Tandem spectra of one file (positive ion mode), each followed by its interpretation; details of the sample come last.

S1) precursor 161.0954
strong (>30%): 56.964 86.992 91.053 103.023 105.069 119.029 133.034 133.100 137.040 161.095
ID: The ion is C11H13O+. This scan alone may not settle the call. Much of the strong signal is not assigned to this ion. It comes off at 287 s.

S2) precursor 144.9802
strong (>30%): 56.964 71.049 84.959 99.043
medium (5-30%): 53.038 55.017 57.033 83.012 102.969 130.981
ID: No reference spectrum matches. Formula: undetermined. Neutral losses: C2H2O to 102.969, C2H4O2 to 84.959. By mass alone: 83.012 C4H3O2+. It comes off at 288 s.

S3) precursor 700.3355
strong (>30%): 70.065 [C4H8N+] 158.092 [C6H12N3O2+] 175.118 [C6H15N4O2+] 283.139 [C13H15N8+] 311.134 [C14H15N8O+] 700.335 [C27H46N11O11+ (precursor)]
medium (5-30%): 115.086 [C5H11N2O+] 183.075 [C8H11N2O3+] 302.145 [C12H16N9O+] 382.171 [C17H20N9O2+]
ID: Likely formula C27H45N11O11 ([M+H]+, ion C27H46N11O11+). It comes off at 288 s.

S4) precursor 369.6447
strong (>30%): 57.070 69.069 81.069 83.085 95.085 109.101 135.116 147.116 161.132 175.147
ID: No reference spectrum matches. Formula: undetermined. By mass alone: 161.132 C12H17+, 147.116 C11H15+, 135.116 C10H15+, 109.101 C8H13+, 95.085 C7H11+, 83.085 C6H11+, 81.069 C6H9+, 69.069 C5H9+, 57.070 C4H9+. It comes off at 288 s.

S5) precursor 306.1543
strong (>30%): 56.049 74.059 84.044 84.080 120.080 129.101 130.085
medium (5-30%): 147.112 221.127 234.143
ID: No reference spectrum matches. Candidate ion formulas, none certain: C14H28NO2S2+, score 0.18. By mass alone: 147.112 C6H15N2O2+, 130.085 C6H12NO2+, 129.101 C6H13N2O+, 84.080 C5H10N+, 84.044 C4H6NO+, 74.059 C3H8NO+, 56.049 C3H6N+. It comes off at 288 s.

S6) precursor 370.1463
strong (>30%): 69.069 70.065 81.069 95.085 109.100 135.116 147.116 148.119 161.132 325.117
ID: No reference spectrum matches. Formula: undetermined. By mass alone: 161.132 C12H17+, 147.116 C11H15+, 135.116 C10H15+, 109.100 C8H13+, 95.085 C7H11+, 81.069 C6H9+, 70.065 C4H8N+, 69.069 C5H9+. It comes off at 289 s.

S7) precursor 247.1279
strong (>30%): 72.080 [C4H10N+ valine immonium] 84.044 [C4H6NO+]
medium (5-30%): 55.054 [C4H7+] 118.085 [C5H12NO2+ from *NC(C(=O)O)C(C)C] 130.049 [C5H8NO3+ from *C(=O)CCC(N)C(=O)O] 156.101 [C8H14NO2+ (C2H5NO3 lost)] 184.096 [C9H14NO3+ (CH5NO2 lost)] 230.101 [C10H16NO5+ (NH3 lost)]
weak (<5%): 84.959
ID: [M+H]+ of C10H18N2O5, probably gamma-glutamylvaline, CC(C)C(NC(=O)CCC(N)C(=O)O)C(=O)O. It comes off at 292 s.
Candidates for C10H18N2O5 [M+H]+, with the chance of each: gamma-glutamylvaline, CC(C)C(NC(=O)CCC(N)C(=O)O)C(=O)O (0.70); 2-amino-5-[[(1S)-1-carboxybutyl]amino]-5-oxopentanoic acid, CCCC(NC(=O)CCC(N)C(=O)O)C(=O)O (0.04); something else (0.26)

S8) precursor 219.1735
strong (>30%): 105.002 203.142 [C14H19O+ (CH4 lost)] 219.173 [C15H23O+ (precursor)]
medium (5-30%): 56.964 79.053 [C6H7+] 84.959 86.992 93.069 [C7H9+] 95.048 [C6H7O+] 121.100 [C9H13+ (C6H10O lost)]
ID: Likely formula C15H22O ([M+H]+, ion C15H23O+). It comes off at 293 s.

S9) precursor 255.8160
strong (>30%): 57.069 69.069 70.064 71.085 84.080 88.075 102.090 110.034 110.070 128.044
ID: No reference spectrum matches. Formula: undetermined. It comes off at 294 s.

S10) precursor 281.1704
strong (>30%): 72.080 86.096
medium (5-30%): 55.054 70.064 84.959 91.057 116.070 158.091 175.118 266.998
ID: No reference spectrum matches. Formula: undetermined. By mass alone: 158.091 C6H12N3O2+, 116.070 C5H10NO2+, 86.096 C5H12N+, 72.080 C4H10N+, 70.064 C4H8N+, 55.054 C4H7+. It comes off at 295 s.

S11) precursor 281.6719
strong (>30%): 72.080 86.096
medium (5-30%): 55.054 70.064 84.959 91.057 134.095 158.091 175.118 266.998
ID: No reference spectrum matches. Formula: undetermined. By mass alone: 72.080 C4H10N+, 70.064 C4H8N+, 55.054 C4H7+. It comes off at 296 s.

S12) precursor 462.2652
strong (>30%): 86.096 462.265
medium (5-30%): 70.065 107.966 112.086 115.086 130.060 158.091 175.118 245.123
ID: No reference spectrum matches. Candidate ion formulas, none certain: C18H36N7O7+, score 0.16. By mass alone: 158.091 C6H12N3O2+, 115.086 C5H11N2O+, 112.086 C5H10N3+, 86.096 C5H12N+, 70.065 C4H8N+. It comes off at 296 s.

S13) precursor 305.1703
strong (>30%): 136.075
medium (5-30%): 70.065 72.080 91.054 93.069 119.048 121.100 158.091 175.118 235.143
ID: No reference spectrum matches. Formula: undetermined. By mass alone: 158.091 C6H12N3O2+, 121.100 C9H13+, 93.069 C7H9+, 91.054 C7H7+, 72.080 C4H10N+, 70.065 C4H8N+. It comes off at 297 s.

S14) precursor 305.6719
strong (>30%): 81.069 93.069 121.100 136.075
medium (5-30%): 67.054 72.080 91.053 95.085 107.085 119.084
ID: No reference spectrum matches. Formula: undetermined. By mass alone: 95.085 C7H11+, 93.069 C7H9+, 91.053 C7H7+, 81.069 C6H9+, 72.080 C4H10N+, 67.054 C5H7+. It comes off at 298 s.

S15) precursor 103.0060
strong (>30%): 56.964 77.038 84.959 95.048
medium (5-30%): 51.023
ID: Reads as inorganic or metal-containing ion. This scan alone may not settle the call. It comes off at 298 s.

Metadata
Organism or sample type: Homo sapiens
Instrument: Orbitrap Fusion Lumos
Preparation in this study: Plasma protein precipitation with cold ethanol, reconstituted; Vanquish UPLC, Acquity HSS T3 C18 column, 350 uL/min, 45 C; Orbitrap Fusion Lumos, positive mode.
Extract: cold ethanol protein precipitation
Method: C18 HSS T3, positive mode
Group: suite 3 material B
Material: plasma (NIST RM 8231 suite)
Dataset: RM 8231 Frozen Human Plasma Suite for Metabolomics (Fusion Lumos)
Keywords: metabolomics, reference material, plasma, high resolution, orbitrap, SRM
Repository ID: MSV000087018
